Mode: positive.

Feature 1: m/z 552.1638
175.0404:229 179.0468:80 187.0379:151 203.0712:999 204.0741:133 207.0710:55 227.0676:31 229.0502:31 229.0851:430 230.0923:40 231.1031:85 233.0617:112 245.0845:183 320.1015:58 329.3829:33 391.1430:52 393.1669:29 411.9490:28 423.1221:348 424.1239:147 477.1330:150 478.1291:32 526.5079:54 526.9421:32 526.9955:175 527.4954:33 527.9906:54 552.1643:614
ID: Likely formula C24H29N3O10S ([M+H]+, ion C24H30N3O10S+). Confidence 0.86. Elutes at 156 s.
Peaks: m/z 552.1643 precursor; m/z 477.1330 C22H25N2O8S+ (loss of C2H5NO2); m/z 423.1221 C19H23N2O7S+ (loss of C5H7NO3); m/z 230.0923 C12H12N3O2+; m/z 203.0712 C12H11O3+; m/z 179.0468 C5H11N2O3S+
Structure candidates for C24H29N3O10S [M+H]+, most likely first: CC1(C)Oc2ccc3ccc(=O)oc3c2C(SCC(NC(=O)CCC(N)C(=O)O)C(=O)NCC(=O)O)C1O (in silico) 0.16; none of these 0.84

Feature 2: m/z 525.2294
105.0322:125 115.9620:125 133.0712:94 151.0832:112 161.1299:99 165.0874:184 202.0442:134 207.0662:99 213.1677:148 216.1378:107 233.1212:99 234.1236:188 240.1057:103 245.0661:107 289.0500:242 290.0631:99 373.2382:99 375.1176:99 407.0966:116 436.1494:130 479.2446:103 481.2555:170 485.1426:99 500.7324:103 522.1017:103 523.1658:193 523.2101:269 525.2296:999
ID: Ion formula probably C24H38NaO11+. A better scan would help confirm this. Elutes at 156 s.

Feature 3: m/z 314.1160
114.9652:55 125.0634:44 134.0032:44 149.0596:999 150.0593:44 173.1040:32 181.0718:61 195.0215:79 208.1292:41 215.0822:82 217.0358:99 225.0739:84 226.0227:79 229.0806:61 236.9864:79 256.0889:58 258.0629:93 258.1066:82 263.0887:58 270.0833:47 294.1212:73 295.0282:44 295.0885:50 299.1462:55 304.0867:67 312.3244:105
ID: Tentative formulas, best first: C14H21NO5P+, score 0.21. Elutes at 158 s.

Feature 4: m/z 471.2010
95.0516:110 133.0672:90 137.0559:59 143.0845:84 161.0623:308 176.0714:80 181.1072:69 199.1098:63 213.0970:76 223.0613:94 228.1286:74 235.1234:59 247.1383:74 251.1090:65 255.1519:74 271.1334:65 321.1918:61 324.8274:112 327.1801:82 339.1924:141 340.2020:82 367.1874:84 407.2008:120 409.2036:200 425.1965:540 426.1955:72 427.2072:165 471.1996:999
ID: [M+H]+ of C26H30O8; best candidate, uncertain: Limonin, CC1(C)OC2CC(=O)OCC23C1CC(=O)C1(C)C3CCC2(C)C(c3ccoc3)OC(=O)C3OC321. Elutes at 159 s.

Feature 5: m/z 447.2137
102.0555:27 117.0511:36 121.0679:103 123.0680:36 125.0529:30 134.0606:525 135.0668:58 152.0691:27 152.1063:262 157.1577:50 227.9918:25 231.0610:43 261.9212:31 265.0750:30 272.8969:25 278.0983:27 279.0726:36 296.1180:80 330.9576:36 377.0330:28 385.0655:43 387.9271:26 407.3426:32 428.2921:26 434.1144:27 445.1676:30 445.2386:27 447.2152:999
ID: Likely formula C23H30N2O7 ([M+H]+, ion C23H31N2O7+). Likely class: Benzene and substituted derivatives. A better scan would help confirm this. Confidence 0.92. Elutes at 161 s.
Peaks: m/z 447.2152 precursor; m/z 231.0610 C8H11N2O6+; m/z 157.1577 C10H21O+; m/z 152.1063 C9H14NO+; m/z 152.0691 C8H10NO2+; m/z 134.0606 C8H8NO+; m/z 102.0555 C4H8NO2+
Structure candidates for C23H30N2O7 [M+H]+, most likely first: CNCCc1ccc(OC2OC(COC(=O)c3ccccc3NC)C(O)C(O)C2O)cc1 (in silico) 0.16; none of these 0.84

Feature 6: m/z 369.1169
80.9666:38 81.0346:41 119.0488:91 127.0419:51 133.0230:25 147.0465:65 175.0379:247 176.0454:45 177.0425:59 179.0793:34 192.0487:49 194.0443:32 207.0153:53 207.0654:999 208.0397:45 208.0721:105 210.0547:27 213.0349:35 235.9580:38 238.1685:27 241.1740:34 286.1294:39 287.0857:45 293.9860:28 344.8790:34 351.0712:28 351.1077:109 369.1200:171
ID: Likely formula C17H20O9 ([M+H]+, ion C17H21O9+). Confidence 0.84. Elutes at 170 s.
Peaks: m/z 369.1200 precursor; m/z 351.1077 C17H19O8+ (loss of H2O); m/z 207.0654 C11H11O4+ (loss of C6H10O5); m/z 175.0379 C10H7O3+ (loss of C7H14O6); m/z 119.0488 C8H7O+; m/z 81.0346 C5H5O+

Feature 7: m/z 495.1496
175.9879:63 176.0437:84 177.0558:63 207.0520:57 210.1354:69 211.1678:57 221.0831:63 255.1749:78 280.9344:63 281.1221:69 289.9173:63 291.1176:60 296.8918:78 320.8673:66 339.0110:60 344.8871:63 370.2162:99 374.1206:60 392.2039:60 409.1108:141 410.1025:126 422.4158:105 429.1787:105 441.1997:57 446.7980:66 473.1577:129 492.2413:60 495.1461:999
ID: Ion formula C21H28NaO12+; adduct and structure open. A better scan would help confirm this. Elutes at 171 s.

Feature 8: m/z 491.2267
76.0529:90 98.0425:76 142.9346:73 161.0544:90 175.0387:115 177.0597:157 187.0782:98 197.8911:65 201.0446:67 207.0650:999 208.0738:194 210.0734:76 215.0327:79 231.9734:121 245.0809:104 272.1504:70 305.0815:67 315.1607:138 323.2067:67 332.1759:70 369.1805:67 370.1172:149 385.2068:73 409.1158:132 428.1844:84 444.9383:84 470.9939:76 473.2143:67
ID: Likely formula C26H34O9 ([M+H]+, ion C26H35O9+). A better scan would help confirm this. Confidence 0.89. Elutes at 171 s.
Peaks: m/z 473.2143 C26H33O8+ (loss of H2O); m/z 315.1607 C19H23O4+ (loss of C7H12O5); m/z 245.0809 C14H13O4+; m/z 215.0327 C12H7O4+; m/z 207.0650 C11H11O4+; m/z 175.0387 C10H7O3+
Structure candidates for C26H34O9 [M+H]+, most likely first: Deacetylnomilinic acid, CC(C)(O)C1CC(=O)C2(C)C(CCC3(C)C(c4ccoc4)OC(=O)C4OC432)C1(C)C(O)CC(=O)O 0.12; none of these 0.88

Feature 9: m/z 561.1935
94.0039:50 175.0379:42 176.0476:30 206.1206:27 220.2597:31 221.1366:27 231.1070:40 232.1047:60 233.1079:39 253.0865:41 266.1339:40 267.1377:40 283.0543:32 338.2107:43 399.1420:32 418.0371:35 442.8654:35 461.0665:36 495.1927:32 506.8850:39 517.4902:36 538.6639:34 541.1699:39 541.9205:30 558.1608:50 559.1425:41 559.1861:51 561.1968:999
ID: Ion formula C26H34NaO12+; adduct and structure open. A better scan would help confirm this. Elutes at 173 s.

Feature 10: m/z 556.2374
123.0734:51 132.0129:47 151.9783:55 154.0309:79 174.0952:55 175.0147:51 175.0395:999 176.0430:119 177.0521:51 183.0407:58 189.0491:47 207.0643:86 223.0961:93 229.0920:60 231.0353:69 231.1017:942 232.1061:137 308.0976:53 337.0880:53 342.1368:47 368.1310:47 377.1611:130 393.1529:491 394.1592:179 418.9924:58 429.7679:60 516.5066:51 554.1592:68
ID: Likely formula C26H34O12 ([M+NH4]+, ion C26H38NO12+). Confidence 0.89. Elutes at 173 s.
Peaks: m/z 393.1529 C20H25O8+ (loss of C6H13NO4); m/z 377.1611 C20H25O7+ (loss of C6H13NO5); m/z 342.1368 C12H24NO10+; m/z 308.0976 C11H18NO9+; m/z 231.1017 C14H15O3+; m/z 231.0353 C5H11O10+; m/z 229.0920 C7H17O8+; m/z 223.0961 C12H15O4+; m/z 207.0643 C11H11O4+; m/z 175.0395 C10H7O3+
Structure candidates for C26H34O12 [M+NH4]+, most likely first: CC(C)=CCc1c(OC2OC(COC3OC(C)C(O)C(O)C3O)C(O)C(O)C2O)ccc2ccc(=O)oc12 (in silico) 0.15; CC(C)=CCc1cc2ccc(=O)oc2cc1OC1OC(COC2OC(C)C(O)C(O)C2O)C(O)C(O)C1O (in silico) 0.05; none of these 0.80

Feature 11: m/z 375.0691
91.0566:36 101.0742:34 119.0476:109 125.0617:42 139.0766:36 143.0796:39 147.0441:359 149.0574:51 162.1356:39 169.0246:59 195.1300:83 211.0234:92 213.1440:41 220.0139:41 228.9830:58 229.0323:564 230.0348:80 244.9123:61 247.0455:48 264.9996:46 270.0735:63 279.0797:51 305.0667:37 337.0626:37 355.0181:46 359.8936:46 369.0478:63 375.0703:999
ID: Ion formula probably C16H16NaO9+. Confidence 0.58. Elutes at 177 s.
Peaks: m/z 375.0703 precursor; m/z 305.0667 C15H13O7+ (loss of CH3NaO2); m/z 247.0455 C9H11O8+ (loss of C7H5NaO); m/z 211.0234 C9H7O6+ (loss of C7H9NaO3); m/z 169.0246 C9H6NaO2+; m/z 149.0574 C7H10NaO2+; m/z 147.0441 C9H7O2+; m/z 139.0766 C8H11O2+
Structure candidates for C16H16O9 [M+Na]+, most likely first: COC(=O)CC(C(=O)O)C(OC(=O)C=Cc1ccc(O)cc1)C(=O)O 0.18; CC(=O)OC(CC(=O)O)C(OC(=O)C=Cc1ccc(O)cc1)C(=O)O (in silico) 0.03; none of these 0.79

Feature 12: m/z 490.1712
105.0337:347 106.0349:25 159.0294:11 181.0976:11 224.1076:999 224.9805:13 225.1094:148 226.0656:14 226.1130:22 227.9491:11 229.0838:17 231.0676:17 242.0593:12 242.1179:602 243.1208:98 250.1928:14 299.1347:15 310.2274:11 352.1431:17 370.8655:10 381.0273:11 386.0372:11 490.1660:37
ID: Ion formula probably C24H28NO10+. Confidence 0.77. Elutes at 180 s.
Peaks: m/z 490.1660 precursor; m/z 242.1179 C15H16NO2+; m/z 224.1076 C15H14NO+; m/z 105.0337 C7H5O+

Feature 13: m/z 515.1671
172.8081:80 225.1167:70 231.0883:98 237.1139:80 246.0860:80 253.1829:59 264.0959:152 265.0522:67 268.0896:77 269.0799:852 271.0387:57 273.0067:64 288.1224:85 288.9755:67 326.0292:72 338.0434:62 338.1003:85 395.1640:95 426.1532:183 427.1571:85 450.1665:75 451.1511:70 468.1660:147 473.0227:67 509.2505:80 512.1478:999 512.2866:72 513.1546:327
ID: Ion formula probably C28H28NaO8+. A better scan would help confirm this. Elutes at 180 s.

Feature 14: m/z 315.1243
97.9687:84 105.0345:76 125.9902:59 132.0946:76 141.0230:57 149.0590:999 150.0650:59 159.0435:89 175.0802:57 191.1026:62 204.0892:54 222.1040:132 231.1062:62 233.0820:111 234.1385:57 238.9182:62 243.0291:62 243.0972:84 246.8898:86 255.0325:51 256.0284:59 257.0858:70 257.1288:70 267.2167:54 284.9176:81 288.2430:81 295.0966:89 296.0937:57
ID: [M+H]+ of C18H18O5; best candidate, uncertain: Diethylene glycol dibenzoate, O=C(OCCOCCOC(=O)c1ccccc1)c1ccccc1. A better scan would help confirm this. Confidence 0.53. Elutes at 183 s.
Peaks: m/z 243.0291 C13H7O5+ (loss of C5H12); m/z 233.0820 C13H13O4+ (loss of C5H6O); m/z 159.0435 C10H7O2+ (loss of C8H12O3); m/z 149.0590 C9H9O2+ (loss of C9H10O3); m/z 105.0345 C7H5O+
Structure candidates for C18H18O5 [M+H]+, most likely first: Diethylene glycol dibenzoate, O=C(OCCOCCOC(=O)c1ccccc1)c1ccccc1 0.53; none of these 0.47

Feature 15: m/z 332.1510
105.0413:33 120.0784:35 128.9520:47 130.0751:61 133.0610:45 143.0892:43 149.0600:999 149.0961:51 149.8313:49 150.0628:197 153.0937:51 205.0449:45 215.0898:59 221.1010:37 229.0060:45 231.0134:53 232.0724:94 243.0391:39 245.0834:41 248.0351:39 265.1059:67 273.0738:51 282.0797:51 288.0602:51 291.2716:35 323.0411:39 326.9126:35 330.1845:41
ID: Ion formula C18H22NO5+; adduct and structure open. A better scan would help confirm this. Confidence 0.96. Elutes at 184 s.
Peaks: m/z 273.0738 C15H13O5+ (loss of C3H9N); m/z 265.1059 C14H17O5+ (loss of C4H5N); m/z 215.0898 C10H15O5+ (loss of C8H7N); m/z 149.0961 C10H13O+ (loss of C8H9NO4); m/z 149.0600 C9H9O2+ (loss of C9H13NO3)
Structure candidates for C18H18O5 [M+NH4]+, most likely first: Diethylene glycol dibenzoate, O=C(OCCOCCOC(=O)c1ccccc1)c1ccccc1 0.30; none of these 0.70

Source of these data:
Sample origin: Citrus sinensis
Acquired on: maXis 4G
Preparation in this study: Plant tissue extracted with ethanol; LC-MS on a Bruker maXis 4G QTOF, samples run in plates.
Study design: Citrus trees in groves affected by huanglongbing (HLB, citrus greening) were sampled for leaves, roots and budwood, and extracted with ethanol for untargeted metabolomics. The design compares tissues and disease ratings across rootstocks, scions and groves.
Hlb disease rating: 4
Material: Roots
Health: Sick
Genotype: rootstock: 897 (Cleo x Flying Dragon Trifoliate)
Strain: Ruby Red
Study: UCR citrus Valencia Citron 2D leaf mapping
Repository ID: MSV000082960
